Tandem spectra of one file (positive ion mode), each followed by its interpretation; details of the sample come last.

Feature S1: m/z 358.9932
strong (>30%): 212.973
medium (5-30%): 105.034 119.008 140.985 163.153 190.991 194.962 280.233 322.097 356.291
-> Reads as inorganic or metal-containing ion. A better scan would help confirm this. Estimated probability 0.76. Elutes at 1198 s.

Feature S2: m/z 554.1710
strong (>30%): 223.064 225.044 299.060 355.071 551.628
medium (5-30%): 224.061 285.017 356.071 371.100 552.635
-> [M+Na]+ of C26H30FN3O6S; a weak lead is Aseripide, CC(C(=O)O)c1cccc(NC(=O)NCC(=O)N2C(C(=O)OC(C)(C)C)CSC2c2ccccc2F)c1 or something close to it. A better scan would help confirm this. Estimated probability 0.68. Elutes at 1203 s.
Possible structures for C26H30FN3O6S [M+Na]+ (probability): Aseripide, CC(C(=O)O)c1cccc(NC(=O)NCC(=O)N2C(C(=O)OC(C)(C)C)CSC2c2ccccc2F)c1 0.27; not listed 0.73

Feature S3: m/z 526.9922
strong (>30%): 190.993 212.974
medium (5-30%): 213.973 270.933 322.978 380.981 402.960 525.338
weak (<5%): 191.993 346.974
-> Reads as inorganic or metal-containing ion. Estimated probability 0.80. Elutes at 1209 s.

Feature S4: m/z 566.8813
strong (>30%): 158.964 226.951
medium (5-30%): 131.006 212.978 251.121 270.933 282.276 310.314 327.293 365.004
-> Reads as inorganic or metal-containing ion. A better scan would help confirm this. Estimated probability 0.65. Elutes at 1214 s.

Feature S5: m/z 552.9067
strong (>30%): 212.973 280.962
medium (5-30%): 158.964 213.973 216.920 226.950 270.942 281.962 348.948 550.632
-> Reads as inorganic or metal-containing ion. Estimated probability 0.80. Elutes at 1214 s.

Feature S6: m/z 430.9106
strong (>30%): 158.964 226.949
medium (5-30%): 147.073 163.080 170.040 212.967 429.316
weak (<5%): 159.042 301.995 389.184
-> Reads as inorganic or metal-containing ion. A better scan would help confirm this. Estimated probability 0.68. Elutes at 1215 s.

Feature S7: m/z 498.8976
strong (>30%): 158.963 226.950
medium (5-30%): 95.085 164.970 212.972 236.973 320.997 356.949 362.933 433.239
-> Reads as inorganic or metal-containing ion. A better scan would help confirm this. Estimated probability 0.75. Elutes at 1216 s.

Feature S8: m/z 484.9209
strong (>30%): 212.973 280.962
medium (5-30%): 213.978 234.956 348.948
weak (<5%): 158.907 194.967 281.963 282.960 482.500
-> Reads as inorganic or metal-containing ion. Estimated probability 0.80. Elutes at 1216 s.

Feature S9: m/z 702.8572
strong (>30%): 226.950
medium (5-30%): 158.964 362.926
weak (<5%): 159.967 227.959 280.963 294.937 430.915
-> Reads as salt cluster ion (C7H14O21P2Na9+). A better scan would help confirm this. Estimated probability 0.76. Elutes at 1219 s.

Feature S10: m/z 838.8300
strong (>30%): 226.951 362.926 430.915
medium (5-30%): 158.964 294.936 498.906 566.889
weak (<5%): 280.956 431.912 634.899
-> Reads as salt cluster ion (C12H8O20F6Na11+). Estimated probability 0.89. Elutes at 1221 s.

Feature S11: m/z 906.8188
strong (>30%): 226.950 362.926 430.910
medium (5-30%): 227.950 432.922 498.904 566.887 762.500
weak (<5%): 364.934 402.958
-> Reads as salt cluster ion (C13H13O26Na14+). Estimated probability 0.90. Elutes at 1221 s.

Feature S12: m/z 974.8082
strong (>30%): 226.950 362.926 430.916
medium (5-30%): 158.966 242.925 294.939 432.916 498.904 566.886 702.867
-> Reads as salt cluster ion (C14H14O28Na15+). Estimated probability 0.65. Elutes at 1221 s.

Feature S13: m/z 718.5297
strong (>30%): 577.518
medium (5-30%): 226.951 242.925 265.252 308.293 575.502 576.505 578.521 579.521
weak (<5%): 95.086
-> Composition C39H77NO8P+; not identified further. Class: Glycerophospholipids. A better scan would help confirm this. Estimated probability 0.97. Elutes at 1224 s.

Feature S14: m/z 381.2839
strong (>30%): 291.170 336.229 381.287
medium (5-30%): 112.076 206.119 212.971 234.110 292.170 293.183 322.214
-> C20H37N4O3+; most likely C20H36N4O3 as [M+H]+. No structure assigned. Elutes at 1224 s.

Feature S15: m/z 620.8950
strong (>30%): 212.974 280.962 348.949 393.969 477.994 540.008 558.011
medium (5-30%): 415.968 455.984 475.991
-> Reads as inorganic or metal-containing ion. Estimated probability 0.80. Elutes at 1225 s.

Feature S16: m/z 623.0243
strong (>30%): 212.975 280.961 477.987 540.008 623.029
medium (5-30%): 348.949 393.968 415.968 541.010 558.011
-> Reads as inorganic or metal-containing ion. Estimated probability 0.80. Elutes at 1225 s.

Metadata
Study organism: Colostethus panamansis
Acquired on: maXis
Setting: ventral skin
Medium: R2A broth
Extract: ethyl acetate
Project: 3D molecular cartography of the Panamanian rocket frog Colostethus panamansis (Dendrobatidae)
Keywords: Colostethus panamansis, 3D molecular cartography, skin-associated bacteria
